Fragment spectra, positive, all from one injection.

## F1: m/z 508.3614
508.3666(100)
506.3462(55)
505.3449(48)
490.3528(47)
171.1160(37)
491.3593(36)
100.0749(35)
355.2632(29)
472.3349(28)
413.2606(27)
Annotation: Tentative composition C29H50NO6+. This scan alone may not settle the call. RT 4.6 min.

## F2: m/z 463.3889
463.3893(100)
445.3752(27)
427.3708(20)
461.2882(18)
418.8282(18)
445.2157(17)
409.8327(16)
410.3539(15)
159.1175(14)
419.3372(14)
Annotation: The ion is C28H51N2O3+. This scan alone may not settle the call. RT 4.8 min.

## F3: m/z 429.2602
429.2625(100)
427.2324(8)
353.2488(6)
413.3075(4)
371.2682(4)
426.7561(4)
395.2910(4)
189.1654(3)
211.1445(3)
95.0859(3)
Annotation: The ion is C24H38NaO5+. Another ion of the same compound would help confirm this. RT 4.8 min.

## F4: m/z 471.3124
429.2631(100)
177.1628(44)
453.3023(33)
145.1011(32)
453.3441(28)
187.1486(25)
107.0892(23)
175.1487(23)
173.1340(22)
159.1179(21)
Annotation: Neutral losses: H2O to 453.3023, C3H6 to 429.2631. By mass alone: 145.1011 C11H13+. No confident formula. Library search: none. RT 4.9 min.

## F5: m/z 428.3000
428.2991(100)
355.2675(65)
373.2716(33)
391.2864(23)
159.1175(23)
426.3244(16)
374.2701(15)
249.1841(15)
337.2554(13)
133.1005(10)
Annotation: Tentative composition C23H42NO6+. RT 5.0 min.

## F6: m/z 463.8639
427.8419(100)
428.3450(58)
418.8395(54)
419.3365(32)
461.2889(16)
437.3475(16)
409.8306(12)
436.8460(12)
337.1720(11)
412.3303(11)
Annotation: Neutral losses: 2 H2O to 427.8419, CH3NO to 418.8395, 3 H2O to 409.8306. No confident formula. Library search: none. RT 5.0 min.

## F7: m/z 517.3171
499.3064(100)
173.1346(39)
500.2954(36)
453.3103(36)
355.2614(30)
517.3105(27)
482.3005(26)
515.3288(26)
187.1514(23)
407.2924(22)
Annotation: Tentative composition C30H45O7+. RT 5.0 min.

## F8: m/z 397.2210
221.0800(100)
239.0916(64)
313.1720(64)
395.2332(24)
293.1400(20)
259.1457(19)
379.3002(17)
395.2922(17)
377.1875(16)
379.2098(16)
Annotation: Tentative composition C21H33O7+. RT 5.0 min.

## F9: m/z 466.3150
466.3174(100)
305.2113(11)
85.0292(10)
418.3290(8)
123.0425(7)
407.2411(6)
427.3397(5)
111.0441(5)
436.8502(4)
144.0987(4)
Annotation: Tentative composition C26H44NO6+. RT 5.1 min.

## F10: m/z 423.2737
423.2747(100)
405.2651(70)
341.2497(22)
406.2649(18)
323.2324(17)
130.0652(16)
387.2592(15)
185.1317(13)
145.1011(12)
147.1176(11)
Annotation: C24H39O6+; most likely C24H38O6 as [M+H]+. No structure assigned. Confidence 0.85. RT 5.1 min.
Peak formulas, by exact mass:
  m/z 145.1011 C11H13+
  m/z 147.1176 C11H15+
  m/z 185.1317 C14H17+
  m/z 405.2651 C24H37O5+ (H2O lost)
  m/z 423.2747 C24H39O6+ precursor

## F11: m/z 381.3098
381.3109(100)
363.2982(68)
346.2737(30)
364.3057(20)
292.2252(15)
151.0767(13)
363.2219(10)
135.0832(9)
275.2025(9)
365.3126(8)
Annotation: Tentative composition C22H41N2O3+. Confidence 0.58. RT 5.2 min.
Peak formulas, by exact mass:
  m/z 292.2252 C18H30NO2+ (C4H11NO lost)
  m/z 346.2737 C22H36NO2+ (H2O + NH3 lost)
  m/z 363.2982 C22H39N2O2+ (H2O lost)
  m/z 381.3109 C22H41N2O3+ precursor

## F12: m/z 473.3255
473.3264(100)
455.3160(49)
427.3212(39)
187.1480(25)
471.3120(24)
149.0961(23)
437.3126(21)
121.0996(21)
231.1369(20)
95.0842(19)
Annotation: C29H45O5+; most likely C29H44O5 as [M+H]+. No structure assigned. Confidence 0.80. RT 5.2 min.
Peak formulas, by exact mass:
  m/z 95.0842 C7H11+
  m/z 149.0961 C10H13O+
  m/z 187.1480 C14H19+
  m/z 231.1369 C15H19O2+
  m/z 427.3212 C28H43O3+ (CH2O2 lost)
  m/z 455.3160 C29H43O4+ (H2O lost)
  m/z 473.3264 C29H45O5+ precursor

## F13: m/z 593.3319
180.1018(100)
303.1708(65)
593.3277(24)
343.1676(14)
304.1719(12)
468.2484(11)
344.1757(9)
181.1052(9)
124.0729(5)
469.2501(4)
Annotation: [M+H]+ of C33H44N4O6; a weak lead is Urobilinogen, CCC1=C(C)C(Cc2[nH]c(Cc3[nH]c(CC4NC(=O)C(C)=C4CC)c(C)c3CCC(=O)O)c(CCC(=O)O)c2C)NC1=O or something close to it. Confidence 0.51. RT 5.4 min.
Candidates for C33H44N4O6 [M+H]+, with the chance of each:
  Urobilinogen, CCC1=C(C)C(Cc2[nH]c(Cc3[nH]c(CC4NC(=O)C(C)=C4CC)c(C)c3CCC(=O)O)c(CCC(=O)O)c2C)NC1=O: 37%
  CCC1=C(C)C(Cc2[nH]c(Cc3[nH]c(CC4NC(=O)C(CC)=C4C)c(C)c3CCC(=O)O)c(CCC(=O)O)c2C)NC1=O: 6%
  none of these: 57%
Peak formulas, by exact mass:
  m/z 180.1018 C10H14NO2+
  m/z 303.1708 C17H23N2O3+
  m/z 343.1676 C24H23O2+
  m/z 344.1757 C22H22N3O+
  m/z 468.2484 C26H34N3O5+
  m/z 593.3277 C33H45N4O6+ precursor

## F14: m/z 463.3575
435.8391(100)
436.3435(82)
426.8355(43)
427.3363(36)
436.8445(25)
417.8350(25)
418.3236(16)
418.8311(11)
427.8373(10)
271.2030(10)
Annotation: Neutral losses: HCN to 436.3435, 2 H2O to 427.3363. No confident formula. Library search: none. RT 5.5 min.

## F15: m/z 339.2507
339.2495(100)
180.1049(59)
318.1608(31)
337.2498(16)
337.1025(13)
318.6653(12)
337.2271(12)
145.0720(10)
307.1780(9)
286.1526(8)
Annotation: The ion is C18H36NaO4+. Another ion of the same compound would help confirm this. Much of the strong signal is not assigned to this ion. RT 5.6 min.

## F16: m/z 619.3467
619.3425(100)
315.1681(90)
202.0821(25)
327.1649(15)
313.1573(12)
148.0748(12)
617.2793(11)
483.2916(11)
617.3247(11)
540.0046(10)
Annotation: [M+Na]+ of C33H48N4O6; best candidate, uncertain: Stercobilinogen, CCC1C(=O)NC(Cc2[nH]c(Cc3[nH]c(CC4NC(=O)C(C)C4CC)c(C)c3CCC(=O)O)c(CCC(=O)O)c2C)C1C. Likely class: Tetrapyrroles and derivatives. This scan alone may not settle the call. Confidence 0.63. RT 5.6 min.
Candidates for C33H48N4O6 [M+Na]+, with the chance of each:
  Stercobilinogen, CCC1C(=O)NC(Cc2[nH]c(Cc3[nH]c(CC4NC(=O)C(C)C4CC)c(C)c3CCC(=O)O)c(CCC(=O)O)c2C)C1C: 63%
  none of these: 37%
Peak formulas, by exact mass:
  m/z 148.0748 C9H10NO+
  m/z 619.3425 C33H48N4NaO6+ precursor

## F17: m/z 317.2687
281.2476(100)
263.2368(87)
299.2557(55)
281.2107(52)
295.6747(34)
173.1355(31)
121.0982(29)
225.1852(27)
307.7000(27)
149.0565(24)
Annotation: The ion is C18H37O4+. Much of the strong signal is not assigned to this ion. RT 5.6 min.

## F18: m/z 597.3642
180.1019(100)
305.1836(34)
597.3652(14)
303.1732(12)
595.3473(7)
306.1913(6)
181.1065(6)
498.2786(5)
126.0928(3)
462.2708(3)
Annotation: [M+H]+ of C33H48N4O6; best candidate, uncertain: Stercobilinogen, CCC1C(=O)NC(Cc2[nH]c(Cc3[nH]c(CC4NC(=O)C(C)C4CC)c(C)c3CCC(=O)O)c(CCC(=O)O)c2C)C1C. Confidence 0.69. RT 5.6 min.
Candidates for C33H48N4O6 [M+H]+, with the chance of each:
  Stercobilinogen, CCC1C(=O)NC(Cc2[nH]c(Cc3[nH]c(CC4NC(=O)C(C)C4CC)c(C)c3CCC(=O)O)c(CCC(=O)O)c2C)C1C: 69%
  none of these: 31%
Peak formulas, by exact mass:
  m/z 180.1019 C10H14NO2+
  m/z 303.1732 C22H23O+
  m/z 306.1913 C14H28NO6+
  m/z 597.3652 C33H49N4O6+ precursor

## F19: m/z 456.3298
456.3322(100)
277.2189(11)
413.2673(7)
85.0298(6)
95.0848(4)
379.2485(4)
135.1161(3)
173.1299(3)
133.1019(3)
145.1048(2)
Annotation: By mass alone: 133.1019 C10H13+. No confident formula. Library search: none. RT 5.6 min.

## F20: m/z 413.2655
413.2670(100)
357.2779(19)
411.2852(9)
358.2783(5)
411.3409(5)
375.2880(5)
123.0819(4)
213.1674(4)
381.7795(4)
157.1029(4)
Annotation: The ion is C24H38NaO4+. Another ion of the same compound would help confirm this. RT 5.7 min.

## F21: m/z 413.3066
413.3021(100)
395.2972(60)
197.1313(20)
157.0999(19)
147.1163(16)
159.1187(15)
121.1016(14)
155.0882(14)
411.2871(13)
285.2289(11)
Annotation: C27H41O3+; most likely C27H40O3 as [M+H]+. No structure assigned. RT 5.7 min.

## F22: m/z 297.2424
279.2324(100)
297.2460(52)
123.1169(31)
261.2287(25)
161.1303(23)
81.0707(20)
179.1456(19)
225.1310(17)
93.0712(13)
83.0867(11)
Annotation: Neutral losses: H2O to 279.2324. Tentative formulas, best first: C18H33O3+ 0.86. The first would be C18H32O3 as [M+H]+. Under C18H33O3+: assigned ions: 279.2324 C18H31O2+, 123.1169 C9H15+, 81.0707 C6H9+. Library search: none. RT 5.8 min.

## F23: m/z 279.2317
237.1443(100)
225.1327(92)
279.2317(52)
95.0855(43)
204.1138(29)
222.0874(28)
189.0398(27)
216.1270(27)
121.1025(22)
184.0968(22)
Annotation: The ion is C18H31O2+. This scan alone may not settle the call. Much of the strong signal is not assigned to this ion. RT 5.8 min.

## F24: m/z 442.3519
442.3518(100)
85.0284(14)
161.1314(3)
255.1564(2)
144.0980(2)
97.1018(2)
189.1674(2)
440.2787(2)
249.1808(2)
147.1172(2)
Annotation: Tentative composition C25H48NO5+. Confidence 0.63. RT 5.9 min.
Peak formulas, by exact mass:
  m/z 85.0284 C4H5O2+
  m/z 97.1018 C7H13+
  m/z 147.1172 C11H15+
  m/z 161.1314 C12H17+
  m/z 255.1564 C14H23O4+
  m/z 442.3518 C25H48NO5+ precursor

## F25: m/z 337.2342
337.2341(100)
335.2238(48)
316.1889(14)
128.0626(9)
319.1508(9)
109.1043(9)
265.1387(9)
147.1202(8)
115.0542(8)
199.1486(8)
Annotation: The ion is C18H34NaO4+. Another ion of the same compound would help confirm this. RT 5.9 min.

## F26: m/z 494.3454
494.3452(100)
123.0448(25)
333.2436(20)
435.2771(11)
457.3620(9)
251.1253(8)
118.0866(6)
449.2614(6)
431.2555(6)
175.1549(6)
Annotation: Tentative composition C28H48NO6+. This scan alone may not settle the call. RT 5.9 min.

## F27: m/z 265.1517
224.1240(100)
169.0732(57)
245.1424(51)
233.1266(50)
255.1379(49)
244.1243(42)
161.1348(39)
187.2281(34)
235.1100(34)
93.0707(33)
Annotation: Neutral losses: CH4O to 233.1266. By mass alone: 93.0707 C7H9+. No confident formula. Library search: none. RT 5.9 min.

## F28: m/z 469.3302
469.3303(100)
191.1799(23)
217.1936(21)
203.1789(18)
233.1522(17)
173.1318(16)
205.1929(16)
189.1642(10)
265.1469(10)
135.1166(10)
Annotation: Tentative composition C30H45O4+. Confidence 0.81. RT 6.0 min.
Peak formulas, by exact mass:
  m/z 135.1166 C10H15+
  m/z 173.1318 C13H17+
  m/z 189.1642 C14H21+
  m/z 191.1799 C14H23+
  m/z 203.1789 C15H23+
  m/z 205.1929 C15H25+
  m/z 217.1936 C16H25+
  m/z 233.1522 C15H21O2+
  m/z 469.3303 C30H45O4+ precursor

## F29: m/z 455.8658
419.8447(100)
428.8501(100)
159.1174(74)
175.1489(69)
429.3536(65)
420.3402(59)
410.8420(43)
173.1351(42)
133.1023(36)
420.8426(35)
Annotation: Neutral losses: 2 H2O to 419.8447, CH3NO to 410.8420. By mass alone: 159.1174 C12H15+. No confident formula. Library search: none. RT 6.0 min.

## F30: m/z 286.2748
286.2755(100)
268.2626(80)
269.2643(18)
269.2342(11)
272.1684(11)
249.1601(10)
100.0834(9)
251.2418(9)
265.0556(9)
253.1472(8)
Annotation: The ion is C17H36NO2+. RT 6.1 min.

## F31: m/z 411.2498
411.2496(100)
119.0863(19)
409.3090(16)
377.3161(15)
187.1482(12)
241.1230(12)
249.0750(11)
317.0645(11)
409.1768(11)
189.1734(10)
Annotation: Tentative composition C24H36NaO4+. This scan alone may not settle the call. RT 6.1 min.

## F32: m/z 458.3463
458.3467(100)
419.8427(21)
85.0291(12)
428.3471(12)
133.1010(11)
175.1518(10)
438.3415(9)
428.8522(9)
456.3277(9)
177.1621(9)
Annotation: Neutral losses: HF to 438.3415. By mass alone: 133.1010 C10H13+, 85.0291 C4H5O2+. No confident formula. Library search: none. RT 6.1 min.

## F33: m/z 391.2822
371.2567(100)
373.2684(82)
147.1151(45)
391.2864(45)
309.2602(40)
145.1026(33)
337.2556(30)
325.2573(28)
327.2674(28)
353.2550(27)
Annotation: The ion is C24H39O4+. This scan alone may not settle the call. RT 6.1 min.

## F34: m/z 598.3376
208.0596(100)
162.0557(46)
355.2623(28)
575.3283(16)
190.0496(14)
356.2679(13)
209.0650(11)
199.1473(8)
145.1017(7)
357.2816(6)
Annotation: By mass alone: 145.1017 C11H13+. Tentative formulas, best first: C34H48NO8+ 0.26; C27H53NO11P+ 0.08. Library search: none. RT 6.3 min.

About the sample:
Organism: Mus musculus
Instrument: maXis
Study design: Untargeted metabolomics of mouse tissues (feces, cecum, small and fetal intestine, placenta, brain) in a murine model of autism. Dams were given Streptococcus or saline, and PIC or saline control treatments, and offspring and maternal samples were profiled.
Sample: material: cecum
Data set: CalTech murine model autism study
MassIVE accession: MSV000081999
